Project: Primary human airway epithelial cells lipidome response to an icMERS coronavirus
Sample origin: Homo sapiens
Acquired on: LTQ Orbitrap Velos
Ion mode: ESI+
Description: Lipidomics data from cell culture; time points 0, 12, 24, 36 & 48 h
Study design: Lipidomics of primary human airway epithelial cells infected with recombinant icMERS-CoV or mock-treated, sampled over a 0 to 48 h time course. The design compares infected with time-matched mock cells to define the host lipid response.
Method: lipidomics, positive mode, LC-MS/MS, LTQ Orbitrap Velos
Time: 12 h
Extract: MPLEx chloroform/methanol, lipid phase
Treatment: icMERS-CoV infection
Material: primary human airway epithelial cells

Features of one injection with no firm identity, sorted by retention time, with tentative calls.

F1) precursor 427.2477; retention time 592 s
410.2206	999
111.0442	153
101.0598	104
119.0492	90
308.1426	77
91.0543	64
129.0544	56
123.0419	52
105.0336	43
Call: Mass differences fit NH3 to 410.2206. By mass alone: 91.0543 C7H7+.

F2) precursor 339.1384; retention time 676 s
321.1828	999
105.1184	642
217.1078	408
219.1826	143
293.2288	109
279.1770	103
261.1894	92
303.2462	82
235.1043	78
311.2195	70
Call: Composition C24H19O2+; not identified further. A better scan would help confirm this. Some main peaks are unassigned, so the spectrum may be mixed.

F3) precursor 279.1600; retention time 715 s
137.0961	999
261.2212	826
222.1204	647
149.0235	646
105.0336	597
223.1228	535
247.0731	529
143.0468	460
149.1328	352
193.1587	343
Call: Tentative composition C16H23O4+.
Peak formulas, by exact mass: 105.0336 = C7H5O+; 137.0961 = C9H13O+; 149.0235 = C8H5O3+; 149.1328 = C11H17+; 193.1587 = C13H21O+ (loss of C3H2O3)

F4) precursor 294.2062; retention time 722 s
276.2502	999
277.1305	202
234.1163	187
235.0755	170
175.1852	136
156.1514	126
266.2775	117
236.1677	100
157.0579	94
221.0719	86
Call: Tentative composition C17H28NO3+. Some main peaks are unassigned, so the spectrum may be mixed.

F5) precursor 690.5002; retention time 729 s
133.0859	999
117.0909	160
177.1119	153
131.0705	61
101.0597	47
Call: [M+NH4]+ of C33H68O13; best candidate, uncertain: CCCCCCCCCOCCOCCOCCOCCOCCOCCOCCOCCOCCOCCOCCOCCO.
Peak formulas, by exact mass: 101.0597 = C5H9O2+; 117.0909 = C6H13O2+; 131.0705 = C6H11O3+; 133.0859 = C6H13O3+; 177.1119 = C8H17O4+
Possible structures for C33H68O13 [M+NH4]+ (probability): CCCCCCCCCOCCOCCOCCOCCOCCOCCOCCOCCOCCOCCOCCOCCO: 0.65; something else: 0.35

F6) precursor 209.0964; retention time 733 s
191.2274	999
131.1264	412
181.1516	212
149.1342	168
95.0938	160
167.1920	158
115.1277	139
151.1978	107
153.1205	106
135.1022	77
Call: Composition C15H13O+; not identified further. A better scan would help confirm this. Some main peaks are unassigned, so the spectrum may be mixed.

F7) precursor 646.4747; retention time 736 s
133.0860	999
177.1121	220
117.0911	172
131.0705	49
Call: [M+NH4]+ of C31H64O12; best candidate, uncertain: CCCCCCCCCOCCOCCOCCOCCOCCOCCOCCOCCOCCOCCOCCO. Class: Organooxygen compounds.
Peak formulas, by exact mass: 117.0911 = C6H13O2+; 131.0705 = C6H11O3+; 133.0860 = C6H13O3+; 177.1121 = C8H17O4+
Possible structures for C31H64O12 [M+NH4]+ (probability): CCCCCCCCCOCCOCCOCCOCCOCCOCCOCCOCCOCCOCCOCCO: 0.60; something else: 0.40

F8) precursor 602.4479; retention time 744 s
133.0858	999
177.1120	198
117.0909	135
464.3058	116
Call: [M+NH4]+ of C29H60O11; best candidate, uncertain: CCCCCCCCCOCCOCCOCCOCCOCCOCCOCCOCCOCCOCCO.
Peak formulas, by exact mass: 117.0909 = C6H13O2+; 133.0858 = C6H13O3+; 177.1120 = C8H17O4+
Possible structures for C29H60O11 [M+NH4]+ (probability): CCCCCCCCCOCCOCCOCCOCCOCCOCCOCCOCCOCCOCCO: 0.60; something else: 0.40

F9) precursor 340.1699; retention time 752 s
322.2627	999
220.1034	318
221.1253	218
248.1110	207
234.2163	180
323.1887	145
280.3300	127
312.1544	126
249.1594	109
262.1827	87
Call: Composition C24H22NO+; not identified further. A better scan would help confirm this.

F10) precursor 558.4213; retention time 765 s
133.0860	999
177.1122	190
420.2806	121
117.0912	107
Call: [M+NH4]+ of C27H56O10; best candidate, uncertain: CCCCCCCCCOCCOCCOCCOCCOCCOCCOCCOCCOCCO. Class: Organooxygen compounds.
Peak formulas, by exact mass: 117.0912 = C6H13O2+; 133.0860 = C6H13O3+; 177.1122 = C8H17O4+
Possible structures for C27H56O10 [M+NH4]+ (probability): CCCCCCCCCOCCOCCOCCOCCOCCOCCOCCOCCOCCO: 0.61; something else: 0.39

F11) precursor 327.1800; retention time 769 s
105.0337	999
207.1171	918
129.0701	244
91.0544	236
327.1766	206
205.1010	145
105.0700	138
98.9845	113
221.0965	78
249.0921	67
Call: Ranked ion formulas (unconfirmed): C17H27O6+ (score 0.62, explains 58%). If right, neutral C17H26O6, [M+H]+. Under C17H27O6+: peaks explained: 207.1171 C16H15+, 129.0701 C10H9+, 105.0700 C8H9+, 105.0337 C7H5O+, 91.0544 C7H7+.

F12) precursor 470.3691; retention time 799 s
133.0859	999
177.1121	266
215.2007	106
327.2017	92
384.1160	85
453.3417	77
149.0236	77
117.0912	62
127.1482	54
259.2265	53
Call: [M+NH4]+ of C23H48O8; best candidate, uncertain: CCCCCCCCCOCCOCCOCCOCCOCCOCCOCCO. Class: Organooxygen compounds.
Peak formulas, by exact mass: 117.0912 = C6H13O2+; 127.1482 = C9H19+; 133.0859 = C6H13O3+; 177.1121 = C8H17O4+; 215.2007 = C13H27O2+; 327.2017 = C14H31O8+; 453.3417 = C23H49O8+ (loss of NH3)
Possible structures for C23H48O8 [M+NH4]+ (probability): CCCCCCCCCOCCOCCOCCOCCOCCOCCOCCO: 0.53; something else: 0.47

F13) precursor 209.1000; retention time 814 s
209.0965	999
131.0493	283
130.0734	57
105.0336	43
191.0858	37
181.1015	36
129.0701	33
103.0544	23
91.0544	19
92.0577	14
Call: Ranked ion formulas (unconfirmed): C12H17OS+ (score 0.59, explains 56%). Under C12H17OS+: peaks explained: 131.0493 C9H7O+, 129.0701 C10H9+, 105.0336 C7H5O+, 103.0544 C8H7+, 91.0544 C7H7+.

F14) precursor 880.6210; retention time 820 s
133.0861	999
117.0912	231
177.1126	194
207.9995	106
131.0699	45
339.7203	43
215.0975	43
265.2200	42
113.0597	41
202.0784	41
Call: By mass alone: 133.0861 C6H13O3+, 117.0912 C6H13O2+.

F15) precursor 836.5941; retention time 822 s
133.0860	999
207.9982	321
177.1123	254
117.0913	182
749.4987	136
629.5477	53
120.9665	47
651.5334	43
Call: [M+NH4]+ of C40H82O16; a weak lead is CCCCCCCCCCOCCOCCOCCOCCOCCOCCOCCOCCOCCOCCOCCOCCOCCOCCOCCO or something close to it. Class: Organooxygen compounds.
Peak formulas, by exact mass: 117.0913 = C6H13O2+; 133.0860 = C6H13O3+; 177.1123 = C8H17O4+
Possible structures for C40H82O16 [M+NH4]+ (probability): CCCCCCCCCCOCCOCCOCCOCCOCCOCCOCCOCCOCCOCCOCCOCCOCCOCCOCCO: 0.53; something else: 0.47
